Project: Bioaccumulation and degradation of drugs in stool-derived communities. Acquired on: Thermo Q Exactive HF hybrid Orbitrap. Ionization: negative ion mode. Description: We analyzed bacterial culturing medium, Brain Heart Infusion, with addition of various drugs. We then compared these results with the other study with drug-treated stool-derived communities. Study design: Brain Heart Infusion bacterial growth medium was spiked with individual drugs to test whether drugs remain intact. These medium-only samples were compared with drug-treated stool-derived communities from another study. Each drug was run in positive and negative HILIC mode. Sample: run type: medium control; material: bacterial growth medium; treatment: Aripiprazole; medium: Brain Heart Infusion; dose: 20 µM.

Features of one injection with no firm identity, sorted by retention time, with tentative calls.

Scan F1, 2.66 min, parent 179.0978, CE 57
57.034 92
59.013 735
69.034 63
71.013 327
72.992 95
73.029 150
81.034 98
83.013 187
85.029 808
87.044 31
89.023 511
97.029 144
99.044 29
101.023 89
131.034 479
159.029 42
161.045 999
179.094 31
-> Unassigned. The spectrum may be mixed.

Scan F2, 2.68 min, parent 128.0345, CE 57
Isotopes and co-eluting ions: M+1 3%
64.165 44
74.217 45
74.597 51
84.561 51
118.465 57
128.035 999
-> Ion formula C5H6NO3-; adduct and structure open. A better scan would help confirm this.

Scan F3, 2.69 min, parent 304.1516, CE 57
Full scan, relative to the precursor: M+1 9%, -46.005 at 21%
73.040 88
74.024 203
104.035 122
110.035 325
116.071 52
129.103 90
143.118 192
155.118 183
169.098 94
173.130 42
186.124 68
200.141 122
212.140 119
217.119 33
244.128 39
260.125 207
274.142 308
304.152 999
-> Ion formula probably C12H22N3O6-.
Assigned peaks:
- 73.040: C2H5N2O-
- 74.024: C2H4NO2-
- 104.035: C3H6NO3-
- 110.035: C4H4N3O-
- 116.071: C5H10NO2-
- 129.103: C6H13N2O-
- 143.118: C7H15N2O-
- 155.118: C8H15N2O-
- 169.098: C8H13N2O2-
- 173.130: C8H17N2O2-
- 186.124: C8H16N3O2-
- 212.140: C10H18N3O2- (C2H4O4 lost)
- 217.119: C9H17N2O4- (C3H5NO2 lost)
- 244.128: C10H18N3O4- (C2H4O2 lost)
- 260.125: C10H18N3O5- (C2H4O lost)
- 274.142: C11H20N3O5- (CH2O lost)
- 304.152: C12H22N3O6- precursor

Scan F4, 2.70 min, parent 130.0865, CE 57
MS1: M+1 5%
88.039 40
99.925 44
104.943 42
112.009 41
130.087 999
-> Ion formula probably C6H12NO2-. A better scan would help confirm this.

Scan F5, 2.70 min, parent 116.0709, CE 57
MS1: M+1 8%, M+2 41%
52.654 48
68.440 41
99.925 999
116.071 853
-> Ion formula C5H10NO2-; adduct and structure open. A better scan would help confirm this.

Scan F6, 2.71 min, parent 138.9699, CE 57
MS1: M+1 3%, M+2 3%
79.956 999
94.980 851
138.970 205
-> Likely Sulfoacetic acid, O=C(O)CS(=O)(=O)O (C2H4O5S, [M-H]-). Class: Organic sulfonic acids and derivatives.
Possible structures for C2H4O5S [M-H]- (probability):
- Sulfoacetic acid, O=C(O)CS(=O)(=O)O, p=80%
- something else, p=20%
Assigned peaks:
- 94.980: CH3O3S- (CO2 lost)
- 138.970: C2H3O5S- precursor

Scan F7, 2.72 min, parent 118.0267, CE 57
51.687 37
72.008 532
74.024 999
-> Ion formula probably C2H4N3O3-. A better scan would help confirm this. The spectrum may be mixed.

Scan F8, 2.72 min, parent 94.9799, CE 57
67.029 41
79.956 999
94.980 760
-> Tentatively Methanesulfonic acid, CS(=O)(=O)O or a related isomer (CH4O3S, [M-H]-).
Possible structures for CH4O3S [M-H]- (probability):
- Methanesulfonic acid, CS(=O)(=O)O, p=48%
- something else, p=52%

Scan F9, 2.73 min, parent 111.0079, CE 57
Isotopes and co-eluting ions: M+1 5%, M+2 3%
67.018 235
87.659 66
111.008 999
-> C5H3O3-; most likely C5H4O3 as [M-H]-. No structure assigned. A better scan would help confirm this.
Possible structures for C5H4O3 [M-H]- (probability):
- 3-Furoic acid, O=C(O)c1ccoc1, p=32%
- 2-Furoic acid, O=C(O)c1ccco1, p=6%
- 4-hydroxy-5-methylidenefuran-2-one, C=C1OC(=O)C=C1O, p=4%
- something else, p=58%
Assigned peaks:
- 67.018: C4H3O- (CO2 lost)
- 111.008: C5H3O3- precursor

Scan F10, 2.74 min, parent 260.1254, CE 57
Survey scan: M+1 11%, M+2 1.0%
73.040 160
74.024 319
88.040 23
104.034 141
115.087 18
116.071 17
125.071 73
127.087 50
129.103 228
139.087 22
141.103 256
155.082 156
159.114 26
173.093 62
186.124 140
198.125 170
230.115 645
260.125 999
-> Losses from the precursor: CH2O to 230.115, C2H2O3 to 186.124. Formula candidates: C10H18N3O5-, score 0.66. The first would be C10H19N3O5 as [M-H]-. Under C10H18N3O5-: main product ions: 230.115 C9H16N3O4-, 198.125 C9H16N3O2-, 186.124 C8H16N3O2-, 173.093 C7H13N2O3-, 159.114 C7H15N2O2-, 155.082 C7H11N2O2-, 141.103 C7H13N2O-, 129.103 C6H13N2O-, 127.087 C6H11N2O-, 125.071 C6H9N2O-, 104.034 C3H6NO3-, 74.024 C2H4NO2-, 73.040 C2H5N2O-.

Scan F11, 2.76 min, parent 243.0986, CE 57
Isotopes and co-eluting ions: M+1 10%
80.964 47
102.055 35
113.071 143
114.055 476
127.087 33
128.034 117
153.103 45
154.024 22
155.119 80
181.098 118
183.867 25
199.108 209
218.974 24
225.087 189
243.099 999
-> Tentatively Prolylglutamic acid, O=C(O)CCC(NC(=O)C1CCCN1)C(=O)O or a related isomer (C10H16N2O5, [M-H]-). Class: Carboxylic acids and derivatives.
Possible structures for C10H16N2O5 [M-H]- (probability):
- Prolylglutamic acid, O=C(O)CCC(NC(=O)C1CCCN1)C(=O)O, p=60%
- something else, p=40%
Assigned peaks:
- 102.055: C4H8NO2-
- 113.071: C5H9N2O-
- 114.055: C5H8NO2-
- 127.087: C6H11N2O-
- 128.034: C5H6NO3-
- 153.103: C8H13N2O- (C2H2O4 lost)
- 155.119: C8H15N2O- (C2O4 lost)
- 181.098: C9H13N2O2- (CH2O3 lost)
- 199.108: C9H15N2O3- (CO2 lost)
- 225.087: C10H13N2O4- (H2O lost)
- 243.099: C10H15N2O5- precursor

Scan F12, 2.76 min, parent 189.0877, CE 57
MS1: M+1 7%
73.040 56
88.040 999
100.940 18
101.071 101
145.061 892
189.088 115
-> Tentatively H-thr-ala-oh, CC(NC(=O)C(N)C(C)O)C(=O)O or a related isomer (C7H14N2O4, [M-H]-). Class: Carboxylic acids and derivatives.
Possible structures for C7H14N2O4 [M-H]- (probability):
- H-thr-ala-oh, CC(NC(=O)C(N)C(C)O)C(=O)O, p=57%
- something else, p=43%
Assigned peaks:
- 73.040: C2H5N2O-
- 88.040: C3H6NO2-
- 101.071: C4H9N2O- (C3H4O3 lost)
- 145.061: C5H9N2O3- (C2H4O lost)
- 189.088: C7H13N2O4- precursor

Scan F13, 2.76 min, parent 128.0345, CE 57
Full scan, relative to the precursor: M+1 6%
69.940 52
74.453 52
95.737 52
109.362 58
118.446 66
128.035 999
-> Ion formula C5H6NO3-; adduct and structure open. This ion alone may not settle the call.

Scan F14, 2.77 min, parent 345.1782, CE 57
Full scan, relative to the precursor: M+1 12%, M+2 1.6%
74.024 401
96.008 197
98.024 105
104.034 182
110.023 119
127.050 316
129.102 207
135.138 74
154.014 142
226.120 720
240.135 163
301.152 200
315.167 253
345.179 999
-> Likely magnesium adduct ion: MgC18H27NO4-.

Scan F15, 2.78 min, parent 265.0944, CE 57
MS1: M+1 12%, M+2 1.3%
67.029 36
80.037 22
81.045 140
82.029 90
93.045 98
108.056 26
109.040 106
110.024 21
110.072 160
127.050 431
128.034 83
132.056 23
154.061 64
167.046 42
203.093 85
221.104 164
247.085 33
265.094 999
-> [M-H]- of C11H14N4O4; probably O=C1CCC(C(=O)NC(Cc2cnc[nH]2)C(=O)O)N1 or a near isomer.
Possible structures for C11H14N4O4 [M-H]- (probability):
- O=C1CCC(C(=O)NC(Cc2cnc[nH]2)C(=O)O)N1, p=71%
- something else, p=29%
Assigned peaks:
- 67.029: C3H3N2-
- 81.045: C4H5N2-
- 82.029: C4H4NO-
- 93.045: C5H5N2-
- 108.056: C5H6N3-
- 109.040: C5H5N2O-
- 110.024: C5H4NO2-
- 110.072: C5H8N3-
- 127.050: C5H7N2O2-
- 128.034: C5H6NO3-
- 132.056: C7H6N3-
- 154.061: C6H8N3O2-
- 167.046: C7H7N2O3- (C4H6N2O lost)
- 203.093: C10H11N4O- (CH2O3 lost)
- 221.104: C10H13N4O2- (CO2 lost)
- 265.094: C11H13N4O4- precursor

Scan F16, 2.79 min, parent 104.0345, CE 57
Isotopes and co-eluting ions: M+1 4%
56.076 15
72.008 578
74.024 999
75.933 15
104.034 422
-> [M-H]- of C3H7NO3; best candidate, uncertain: SERINE, NC(CO)C(=O)O.
Possible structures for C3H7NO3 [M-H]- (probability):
- SERINE, NC(CO)C(=O)O, p=53%
- 2,3-dihydroxypropanamide, NC(=O)C(O)CO, p=25%
- something else, p=22%
Assigned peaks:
- 72.008: C2H2NO2- (CH4O lost)
- 74.024: C2H4NO2- (CH2O lost)
- 104.034: C3H6NO3- precursor

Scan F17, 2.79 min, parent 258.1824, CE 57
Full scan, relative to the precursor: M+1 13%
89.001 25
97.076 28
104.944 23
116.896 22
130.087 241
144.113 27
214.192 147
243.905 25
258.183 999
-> [M-H]- of C12H25N3O3; probably H-Lys-Leu-OH, CC(C)CC(NC(=O)C(N)CCCCN)C(=O)O or a near isomer. Class: Carboxylic acids and derivatives.
Possible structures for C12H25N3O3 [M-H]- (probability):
- H-Lys-Leu-OH, CC(C)CC(NC(=O)C(N)CCCCN)C(=O)O, p=37%
- Lysyl-Isoleucine, CCC(C)C(NC(=O)C(N)CCCCN)C(=O)O, p=14%
- something else, p=49%
Assigned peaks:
- 97.076: C5H9N2-
- 130.087: C6H12NO2-
- 144.113: C6H14N3O-
- 214.192: C11H24N3O- (CO2 lost)
- 258.183: C12H24N3O3- precursor

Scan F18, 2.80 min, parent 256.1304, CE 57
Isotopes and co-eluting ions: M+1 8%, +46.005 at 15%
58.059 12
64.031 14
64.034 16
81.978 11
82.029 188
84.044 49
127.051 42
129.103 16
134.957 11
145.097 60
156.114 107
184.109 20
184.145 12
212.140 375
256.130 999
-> Tentatively PyroGlu-Lys, NCCCCC(NC(=O)C1CCC(=O)N1)C(=O)O or a related isomer (C11H19N3O4, [M-H]-). Class: Carboxylic acids and derivatives.
Possible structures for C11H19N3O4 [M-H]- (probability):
- PyroGlu-Lys, NCCCCC(NC(=O)C1CCC(=O)N1)C(=O)O, p=70%
- something else, p=30%
Assigned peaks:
- 82.029: C4H4NO-
- 84.044: C4H6NO-
- 127.051: C5H7N2O2-
- 129.103: C6H13N2O-
- 145.097: C6H13N2O2-
- 156.114: C7H14N3O-
- 184.109: C8H14N3O2- (C3H4O2 lost)
- 212.140: C10H18N3O2- (CO2 lost)
- 256.130: C11H18N3O4- precursor

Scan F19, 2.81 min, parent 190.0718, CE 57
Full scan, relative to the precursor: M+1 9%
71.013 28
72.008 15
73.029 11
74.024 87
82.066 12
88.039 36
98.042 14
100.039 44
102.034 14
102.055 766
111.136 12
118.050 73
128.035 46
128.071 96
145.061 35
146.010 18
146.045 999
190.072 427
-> [M-H]- of C7H13NO5; best candidate, uncertain: N-lactoylthreonine, CC(O)C(=O)NC(C(=O)O)C(C)O. Class: Carboxylic acids and derivatives.
Possible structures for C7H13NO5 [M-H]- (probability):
- N-lactoylthreonine, CC(O)C(=O)NC(C(=O)O)C(C)O, p=65%
- something else, p=35%
Assigned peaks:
- 74.024: C2H4NO2-
- 100.039: C4H6NO2- (C3H6O3 lost)
- 102.055: C4H8NO2- (C3H4O3 lost)
- 118.050: C4H8NO3- (C3H4O2 lost)
- 128.035: C5H6NO3- (C2H6O2 lost)
- 128.071: C6H10NO2- (CH2O3 lost)
- 146.045: C5H8NO4- (C2H4O lost)
- 190.072: C7H12NO5- precursor

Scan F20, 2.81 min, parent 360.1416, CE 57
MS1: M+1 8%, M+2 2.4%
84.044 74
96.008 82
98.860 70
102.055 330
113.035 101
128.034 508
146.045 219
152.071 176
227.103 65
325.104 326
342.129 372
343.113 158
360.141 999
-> Tentatively Asp-Val-Glu, CC(C)C(NC(=O)C(N)CC(=O)O)C(=O)NC(CCC(=O)O)C(=O)O or a related isomer (C14H23N3O8, [M-H]-). Class: Polypeptides.
Possible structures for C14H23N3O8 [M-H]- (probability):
- Asp-Val-Glu, CC(C)C(NC(=O)C(N)CC(=O)O)C(=O)NC(CCC(=O)O)C(=O)O, p=69%
- something else, p=31%
Assigned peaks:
- 84.044: C4H6NO-
- 96.008: C4H2NO2-
- 102.055: C4H8NO2-
- 113.035: C4H5N2O2-
- 128.034: C5H6NO3-
- 146.045: C5H8NO4-
- 152.071: C8H10NO2-
- 227.103: C10H15N2O4-
- 325.104: C14H17N2O7- (H2O + NH3 lost)
- 342.129: C14H20N3O7- (H2O lost)
- 343.113: C14H19N2O8- (NH3 lost)
- 360.141: C14H22N3O8- precursor

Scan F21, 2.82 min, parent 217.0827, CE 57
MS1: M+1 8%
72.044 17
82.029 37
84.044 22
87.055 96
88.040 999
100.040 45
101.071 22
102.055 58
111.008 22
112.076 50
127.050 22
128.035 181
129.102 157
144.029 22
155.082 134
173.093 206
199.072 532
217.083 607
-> [M-H]- of C8H14N2O5; probably Alanine glutamate, CC(N)C(=O)NC(CCC(=O)O)C(=O)O or a near isomer. Class: Carboxylic acids and derivatives.
Possible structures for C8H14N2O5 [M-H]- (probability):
- Alanine glutamate, CC(N)C(=O)NC(CCC(=O)O)C(=O)O, p=76%
- something else, p=24%
Assigned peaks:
- 87.055: C3H7N2O-
- 88.040: C3H6NO2-
- 100.040: C4H6NO2-
- 102.055: C4H8NO2-
- 112.076: C6H10NO-
- 128.035: C5H6NO3- (C3H7NO2 lost)
- 129.102: C6H13N2O- (C2O4 lost)
- 155.082: C7H11N2O2- (CH2O3 lost)
- 173.093: C7H13N2O3- (CO2 lost)
- 199.072: C8H11N2O4- (H2O lost)
- 217.083: C8H13N2O5- precursor

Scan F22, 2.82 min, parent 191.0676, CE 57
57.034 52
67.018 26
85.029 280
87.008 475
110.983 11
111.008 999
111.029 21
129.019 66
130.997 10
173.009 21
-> Ion formula probably C6H11N2O5-. The spectrum may be mixed.
Assigned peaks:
- 57.034: C3H5O-
- 85.029: C4H5O2-
- 87.008: C3H3O3-
- 111.008: C5H3O3- (CH8N2O2 lost)
- 129.019: C5H5O4- (CH6N2O lost)

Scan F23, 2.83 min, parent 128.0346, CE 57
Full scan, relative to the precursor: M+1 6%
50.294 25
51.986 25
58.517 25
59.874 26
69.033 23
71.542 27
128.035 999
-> Ion formula C5H6NO3-; adduct and structure open. This ion alone may not settle the call.

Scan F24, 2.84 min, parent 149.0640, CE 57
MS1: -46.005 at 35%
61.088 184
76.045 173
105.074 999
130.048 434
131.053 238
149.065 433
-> Ion formula probably C6H13O2S-.
Assigned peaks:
- 105.074: C5H13S- (CO2 lost)
- 131.053: C6H11OS- (H2O lost)

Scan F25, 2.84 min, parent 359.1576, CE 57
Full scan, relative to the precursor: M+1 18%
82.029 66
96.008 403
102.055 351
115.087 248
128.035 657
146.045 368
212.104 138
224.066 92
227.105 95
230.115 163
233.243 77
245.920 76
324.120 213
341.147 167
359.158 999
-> Tentatively Val-Asn-Glu, CC(C)C(N)C(=O)NC(CC(N)=O)C(=O)NC(CCC(=O)O)C(=O)O or a related isomer (C14H24N4O7, [M-H]-). Class: Polypeptides.
Possible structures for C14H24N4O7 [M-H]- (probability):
- Val-Asn-Glu, CC(C)C(N)C(=O)NC(CC(N)=O)C(=O)NC(CCC(=O)O)C(=O)O, p=54%
- Asn-Val-Glu, CC(C)C(NC(=O)C(N)CC(N)=O)C(=O)NC(CCC(=O)O)C(=O)O, p=5%
- something else, p=41%
Assigned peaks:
- 82.029: C4H4NO-
- 96.008: C4H2NO2-
- 102.055: C4H8NO2-
- 115.087: C5H11N2O-
- 128.035: C5H6NO3-
- 146.045: C5H8NO4-
- 212.104: C9H14N3O3-
- 224.066: C9H10N3O4-
- 324.120: C14H18N3O6- (H2O + NH3 lost)
- 341.147: C14H21N4O6- (H2O lost)
- 359.158: C14H23N4O7- precursor
